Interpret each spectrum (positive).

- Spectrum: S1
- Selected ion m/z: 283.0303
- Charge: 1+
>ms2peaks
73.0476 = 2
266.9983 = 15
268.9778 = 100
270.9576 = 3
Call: Likely inorganic or metal-containing ion. Estimated probability 0.80. Retention time: 0.0 min.

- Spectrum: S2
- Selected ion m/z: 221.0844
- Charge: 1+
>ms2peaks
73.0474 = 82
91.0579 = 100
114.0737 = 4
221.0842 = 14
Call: Likely metal adduct ion. Estimated probability 0.97. Retention time: 0.0 min.

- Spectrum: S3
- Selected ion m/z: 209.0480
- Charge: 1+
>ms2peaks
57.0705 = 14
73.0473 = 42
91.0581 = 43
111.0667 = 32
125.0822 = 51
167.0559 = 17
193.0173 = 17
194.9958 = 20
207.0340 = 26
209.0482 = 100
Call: Likely metal adduct ion. Estimated probability 0.97. Retention time: 0.1 min.

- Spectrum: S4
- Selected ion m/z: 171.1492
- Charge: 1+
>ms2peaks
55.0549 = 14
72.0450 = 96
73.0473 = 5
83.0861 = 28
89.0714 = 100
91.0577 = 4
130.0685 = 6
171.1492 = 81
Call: Likely formula C9H18N2O ([M+H]+, ion C9H19N2O+). Estimated probability 0.90. Retention time: 0.1 min.
Ranked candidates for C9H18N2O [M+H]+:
  3-Cyclohexyl-1,1-dimethylurea, CN(C)C(=O)NC1CCCCC1 0.14
  none of these 0.86
Annotated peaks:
  55.0549 = C4H7+
  72.0450 = C3H6NO+ loss of C6H13N
  83.0861 = C6H11+ loss of C3H8N2O
  89.0714 = C3H9N2O+ loss of C6H10
  171.1492 = precursor

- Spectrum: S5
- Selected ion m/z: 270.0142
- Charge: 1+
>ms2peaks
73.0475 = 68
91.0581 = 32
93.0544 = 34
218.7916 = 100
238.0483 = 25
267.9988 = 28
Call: Likely siloxane background ion. This scan alone may not settle the call. Estimated probability 0.93. Retention time: 0.1 min.

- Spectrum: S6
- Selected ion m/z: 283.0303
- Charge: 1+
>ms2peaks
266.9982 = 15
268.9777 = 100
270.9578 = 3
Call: Likely inorganic or metal-containing ion. Estimated probability 0.80. Retention time: 0.1 min.

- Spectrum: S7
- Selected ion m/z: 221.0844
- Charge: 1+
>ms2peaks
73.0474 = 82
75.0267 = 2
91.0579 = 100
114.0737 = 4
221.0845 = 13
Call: Likely metal adduct ion. Estimated probability 0.97. Retention time: 0.1 min.

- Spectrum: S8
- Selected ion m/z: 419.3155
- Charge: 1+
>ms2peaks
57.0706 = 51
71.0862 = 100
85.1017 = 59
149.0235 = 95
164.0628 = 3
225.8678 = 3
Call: Likely formula C26H42O4 ([M+H]+, ion C26H43O4+). Class: Benzene and substituted derivatives. Estimated probability 0.98. Retention time: 0.1 min.
Ranked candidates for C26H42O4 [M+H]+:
  Diisononyl phthalate, CC(C)CCCCCCOC(=O)c1ccccc1C(=O)OCCCCCCC(C)C 0.30
  Bis(3,5,5-trimethylhexyl) phthalate, CC(CCOC(=O)c1ccccc1C(=O)OCCC(C)CC(C)(C)C)CC(C)(C)C 0.05
  bis(2,4-dimethylheptyl) benzene-1,2-dicarboxylate, CCCC(C)CC(C)COC(=O)c1ccccc1C(=O)OCC(C)CC(C)CCC 0.03
  none of these 0.62
Annotated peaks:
  57.0706 = C4H9+
  71.0862 = C5H11+
  85.1017 = C6H13+
  149.0235 = C8H5O3+

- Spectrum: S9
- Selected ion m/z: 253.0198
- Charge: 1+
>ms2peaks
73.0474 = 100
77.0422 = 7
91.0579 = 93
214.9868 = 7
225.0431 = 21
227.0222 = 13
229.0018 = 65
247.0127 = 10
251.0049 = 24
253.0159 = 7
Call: Probably not a sample metabolite as such: iron adduct ion, FeC7H17O4S+. Estimated probability 0.92. Retention time: 0.2 min.

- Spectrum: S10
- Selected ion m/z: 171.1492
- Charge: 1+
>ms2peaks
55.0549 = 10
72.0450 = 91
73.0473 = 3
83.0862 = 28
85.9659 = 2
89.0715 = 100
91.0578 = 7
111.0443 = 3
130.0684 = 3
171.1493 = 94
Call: Likely formula C9H18N2O ([M+H]+, ion C9H19N2O+). Estimated probability 0.90. Retention time: 0.2 min.
Ranked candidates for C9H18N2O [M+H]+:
  3-Cyclohexyl-1,1-dimethylurea, CN(C)C(=O)NC1CCCCC1 0.14
  none of these 0.86
Annotated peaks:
  55.0549 = C4H7+
  72.0450 = C3H6NO+ loss of C6H13N
  83.0862 = C6H11+ loss of C3H8N2O
  89.0715 = C3H9N2O+ loss of C6H10
  171.1493 = precursor

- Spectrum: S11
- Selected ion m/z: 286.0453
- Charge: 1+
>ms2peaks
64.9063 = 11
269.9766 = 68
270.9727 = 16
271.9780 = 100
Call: Likely inorganic or metal-containing ion. This scan alone may not settle the call. Estimated probability 0.78. Retention time: 0.2 min.

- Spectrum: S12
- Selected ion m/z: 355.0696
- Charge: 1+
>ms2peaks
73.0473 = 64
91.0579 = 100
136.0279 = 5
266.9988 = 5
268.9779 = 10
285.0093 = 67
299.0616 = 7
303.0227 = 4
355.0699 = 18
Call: Likely siloxane background ion. Estimated probability 0.95. Retention time: 0.2 min.

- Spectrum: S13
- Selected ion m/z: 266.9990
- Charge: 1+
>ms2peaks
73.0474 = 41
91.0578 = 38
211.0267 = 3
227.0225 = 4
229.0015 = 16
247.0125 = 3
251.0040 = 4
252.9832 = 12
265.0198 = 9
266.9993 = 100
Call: Likely metal adduct ion. Estimated probability 0.59. Retention time: 0.2 min.

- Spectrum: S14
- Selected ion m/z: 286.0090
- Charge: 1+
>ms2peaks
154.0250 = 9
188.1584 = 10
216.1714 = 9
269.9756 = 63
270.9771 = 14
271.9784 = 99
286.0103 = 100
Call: Likely inorganic or metal-containing ion. This scan alone may not settle the call. Estimated probability 0.78. Retention time: 0.2 min.

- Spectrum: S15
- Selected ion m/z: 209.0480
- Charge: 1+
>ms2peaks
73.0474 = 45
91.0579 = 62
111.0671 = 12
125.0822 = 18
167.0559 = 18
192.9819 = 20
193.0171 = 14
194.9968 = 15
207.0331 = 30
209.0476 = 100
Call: Likely metal adduct ion. Estimated probability 0.97. Retention time: 0.2 min.

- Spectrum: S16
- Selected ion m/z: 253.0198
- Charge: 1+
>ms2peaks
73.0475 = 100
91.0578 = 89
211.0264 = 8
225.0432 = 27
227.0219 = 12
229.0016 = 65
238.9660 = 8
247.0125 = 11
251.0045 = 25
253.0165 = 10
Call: Probably not a sample metabolite as such: iron adduct ion, FeC7H17O4S+. Estimated probability 0.92. Retention time: 0.3 min.

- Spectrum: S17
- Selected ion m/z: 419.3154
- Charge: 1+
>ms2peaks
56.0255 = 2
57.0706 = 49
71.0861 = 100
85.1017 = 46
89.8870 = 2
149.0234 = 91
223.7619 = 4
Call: Likely formula C26H42O4 ([M+H]+, ion C26H43O4+). Class: Benzene and substituted derivatives. Estimated probability 0.98. Retention time: 0.3 min.
Ranked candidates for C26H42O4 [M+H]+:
  Diisononyl phthalate, CC(C)CCCCCCOC(=O)c1ccccc1C(=O)OCCCCCCC(C)C 0.30
  Bis(3,5,5-trimethylhexyl) phthalate, CC(CCOC(=O)c1ccccc1C(=O)OCCC(C)CC(C)(C)C)CC(C)(C)C 0.05
  bis(2,4-dimethylheptyl) benzene-1,2-dicarboxylate, CCCC(C)CC(C)COC(=O)c1ccccc1C(=O)OCC(C)CC(C)CCC 0.03
  none of these 0.62
Annotated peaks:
  57.0706 = C4H9+
  71.0861 = C5H11+
  85.1017 = C6H13+
  149.0234 = C8H5O3+

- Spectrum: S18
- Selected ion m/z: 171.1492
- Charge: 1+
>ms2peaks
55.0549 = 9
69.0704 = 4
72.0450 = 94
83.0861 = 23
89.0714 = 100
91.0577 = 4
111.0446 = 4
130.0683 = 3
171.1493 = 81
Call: Likely formula C9H18N2O ([M+H]+, ion C9H19N2O+). Estimated probability 0.90. Retention time: 0.3 min.
Ranked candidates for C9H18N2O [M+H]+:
  3-Cyclohexyl-1,1-dimethylurea, CN(C)C(=O)NC1CCCCC1 0.14
  none of these 0.86
Annotated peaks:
  55.0549 = C4H7+
  72.0450 = C3H6NO+ loss of C6H13N
  83.0861 = C6H11+ loss of C3H8N2O
  89.0714 = C3H9N2O+ loss of C6H10
  171.1493 = precursor

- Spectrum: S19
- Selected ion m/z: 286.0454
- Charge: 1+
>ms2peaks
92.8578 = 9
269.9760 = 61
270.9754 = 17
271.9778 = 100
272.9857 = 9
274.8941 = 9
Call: Likely inorganic or metal-containing ion. This scan alone may not settle the call. Estimated probability 0.78. Retention time: 0.3 min.

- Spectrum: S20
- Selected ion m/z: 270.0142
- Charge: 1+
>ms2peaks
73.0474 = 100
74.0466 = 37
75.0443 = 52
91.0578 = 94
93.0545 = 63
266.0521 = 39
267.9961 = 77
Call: Likely siloxane background ion. This scan alone may not settle the call. Estimated probability 0.93. Retention time: 0.3 min.

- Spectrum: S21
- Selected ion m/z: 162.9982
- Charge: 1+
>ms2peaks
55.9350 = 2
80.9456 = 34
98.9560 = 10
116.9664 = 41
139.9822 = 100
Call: Likely inorganic or metal-containing ion. Estimated probability 0.80. Retention time: 0.3 min.

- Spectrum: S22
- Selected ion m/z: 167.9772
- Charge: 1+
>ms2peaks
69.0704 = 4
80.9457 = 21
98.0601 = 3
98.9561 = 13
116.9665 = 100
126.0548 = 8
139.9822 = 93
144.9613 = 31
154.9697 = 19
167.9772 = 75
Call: Likely inorganic or metal-containing ion. Estimated probability 0.80. Retention time: 0.3 min.

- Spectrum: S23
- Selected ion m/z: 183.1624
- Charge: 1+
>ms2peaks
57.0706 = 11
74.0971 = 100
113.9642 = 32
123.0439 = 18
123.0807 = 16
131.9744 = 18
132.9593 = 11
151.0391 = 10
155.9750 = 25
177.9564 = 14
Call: By mass alone: 74.0971 C4H12N+. Retention time: 0.3 min.

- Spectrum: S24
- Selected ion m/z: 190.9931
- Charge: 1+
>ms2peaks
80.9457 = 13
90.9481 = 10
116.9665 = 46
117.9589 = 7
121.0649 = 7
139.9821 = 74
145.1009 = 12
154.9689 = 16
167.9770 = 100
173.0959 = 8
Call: Likely inorganic or metal-containing ion. Estimated probability 0.80. Retention time: 0.4 min.

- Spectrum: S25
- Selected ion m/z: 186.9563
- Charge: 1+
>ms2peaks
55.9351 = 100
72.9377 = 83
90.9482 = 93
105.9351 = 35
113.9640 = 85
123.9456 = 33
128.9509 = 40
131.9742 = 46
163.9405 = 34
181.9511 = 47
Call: Likely inorganic or metal-containing ion. Estimated probability 0.80. Retention time: 0.4 min.

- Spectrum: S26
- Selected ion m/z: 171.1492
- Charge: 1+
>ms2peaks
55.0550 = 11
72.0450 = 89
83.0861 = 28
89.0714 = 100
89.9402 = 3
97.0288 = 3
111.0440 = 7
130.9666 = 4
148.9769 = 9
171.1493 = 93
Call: Likely formula C9H18N2O ([M+H]+, ion C9H19N2O+). Estimated probability 0.89. Retention time: 0.4 min.
Ranked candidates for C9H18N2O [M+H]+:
  3-Cyclohexyl-1,1-dimethylurea, CN(C)C(=O)NC1CCCCC1 0.14
  none of these 0.86
Annotated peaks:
  55.0550 = C4H7+
  72.0450 = C3H6NO+ loss of C6H13N
  83.0861 = C6H11+ loss of C3H8N2O
  89.0714 = C3H9N2O+ loss of C6H10
  171.1493 = precursor

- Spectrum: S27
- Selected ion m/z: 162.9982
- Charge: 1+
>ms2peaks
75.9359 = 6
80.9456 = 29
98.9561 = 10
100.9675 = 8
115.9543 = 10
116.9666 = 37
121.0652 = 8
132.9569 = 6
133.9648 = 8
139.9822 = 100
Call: Likely inorganic or metal-containing ion. Estimated probability 0.80. Retention time: 0.5 min.

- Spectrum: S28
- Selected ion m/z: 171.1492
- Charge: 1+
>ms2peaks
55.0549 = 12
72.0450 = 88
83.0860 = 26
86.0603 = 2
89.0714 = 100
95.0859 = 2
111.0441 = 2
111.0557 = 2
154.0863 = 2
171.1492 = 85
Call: Likely formula C9H18N2O ([M+H]+, ion C9H19N2O+). Estimated probability 0.90. Retention time: 0.6 min.
Ranked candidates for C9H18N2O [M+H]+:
  3-Cyclohexyl-1,1-dimethylurea, CN(C)C(=O)NC1CCCCC1 0.14
  none of these 0.86
Annotated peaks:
  55.0549 = C4H7+
  72.0450 = C3H6NO+ loss of C6H13N
  83.0860 = C6H11+ loss of C3H8N2O
  89.0714 = C3H9N2O+ loss of C6H10
  171.1492 = precursor

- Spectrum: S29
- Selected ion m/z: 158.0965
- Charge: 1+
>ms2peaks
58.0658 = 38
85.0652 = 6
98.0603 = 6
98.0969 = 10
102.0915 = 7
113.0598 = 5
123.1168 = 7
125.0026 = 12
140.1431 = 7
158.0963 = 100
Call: Tentative composition C11H12N+. Retention time: 0.6 min.

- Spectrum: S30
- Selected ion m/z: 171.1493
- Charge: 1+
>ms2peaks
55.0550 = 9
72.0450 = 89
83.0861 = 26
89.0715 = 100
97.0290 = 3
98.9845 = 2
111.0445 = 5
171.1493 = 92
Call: Likely formula C9H18N2O ([M+H]+, ion C9H19N2O+). Estimated probability 0.90. Retention time: 0.7 min.
Ranked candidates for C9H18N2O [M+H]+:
  3-Cyclohexyl-1,1-dimethylurea, CN(C)C(=O)NC1CCCCC1 0.14
  none of these 0.86
Annotated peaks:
  55.0550 = C4H7+
  72.0450 = C3H6NO+ loss of C6H13N
  83.0861 = C6H11+ loss of C3H8N2O
  89.0715 = C3H9N2O+ loss of C6H10
  171.1493 = precursor

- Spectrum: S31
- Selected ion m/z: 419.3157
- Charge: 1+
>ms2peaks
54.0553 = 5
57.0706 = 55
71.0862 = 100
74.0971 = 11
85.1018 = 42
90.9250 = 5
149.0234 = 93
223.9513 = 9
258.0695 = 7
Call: Likely formula C26H42O4 ([M+H]+, ion C26H43O4+). Class: Benzene and substituted derivatives. Estimated probability 0.97. Retention time: 0.7 min.
Ranked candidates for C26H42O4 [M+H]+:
  Diisononyl phthalate, CC(C)CCCCCCOC(=O)c1ccccc1C(=O)OCCCCCCC(C)C 0.30
  Bis(3,5,5-trimethylhexyl) phthalate, CC(CCOC(=O)c1ccccc1C(=O)OCCC(C)CC(C)(C)C)CC(C)(C)C 0.05
  bis(2,4-dimethylheptyl) benzene-1,2-dicarboxylate, CCCC(C)CC(C)COC(=O)c1ccccc1C(=O)OCC(C)CC(C)CCC 0.03
  none of these 0.62
Annotated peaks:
  57.0706 = C4H9+
  71.0862 = C5H11+
  85.1018 = C6H13+
  149.0234 = C8H5O3+

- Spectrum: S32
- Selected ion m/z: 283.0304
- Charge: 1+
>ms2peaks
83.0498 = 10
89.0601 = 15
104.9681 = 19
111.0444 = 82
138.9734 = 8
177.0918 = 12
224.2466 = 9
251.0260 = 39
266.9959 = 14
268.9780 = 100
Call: Unknown. Retention time: 0.8 min.

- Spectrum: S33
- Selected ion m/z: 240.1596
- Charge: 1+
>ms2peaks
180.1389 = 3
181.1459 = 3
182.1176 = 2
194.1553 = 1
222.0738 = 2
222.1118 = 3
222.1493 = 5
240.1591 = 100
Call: Likely formula C13H21NO3 ([M+H]+, ion C13H22NO3+). Estimated probability 0.84. Retention time: 0.8 min.
Annotated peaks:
  180.1389 = C11H18NO+ loss of C2H4O2
  182.1176 = C10H16NO2+ loss of C3H6O
  194.1553 = C12H20NO+ loss of CH2O2
  222.1493 = C13H20NO2+ loss of H2O
  240.1591 = precursor

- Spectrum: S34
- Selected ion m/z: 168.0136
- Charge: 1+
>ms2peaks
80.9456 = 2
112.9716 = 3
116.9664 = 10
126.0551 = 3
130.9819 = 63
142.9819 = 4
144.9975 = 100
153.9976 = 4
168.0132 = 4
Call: Likely inorganic or metal-containing ion. This scan alone may not settle the call. Estimated probability 0.78. Retention time: 0.8 min.

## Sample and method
Source given for the study: environmental samples
Instrument: Q Exactive HF
Preparation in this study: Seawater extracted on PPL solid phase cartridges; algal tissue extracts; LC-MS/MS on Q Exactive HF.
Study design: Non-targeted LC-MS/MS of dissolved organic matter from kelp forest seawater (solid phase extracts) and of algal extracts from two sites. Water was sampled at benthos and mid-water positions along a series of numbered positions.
Setting: kelp forest site 2
Water position: Benthos
Extract: PPL solid phase extraction
Material: seawater dissolved organic matter
Title: Non-targeted Metabolomics from Kelp Forest Dissolved Organic Matter
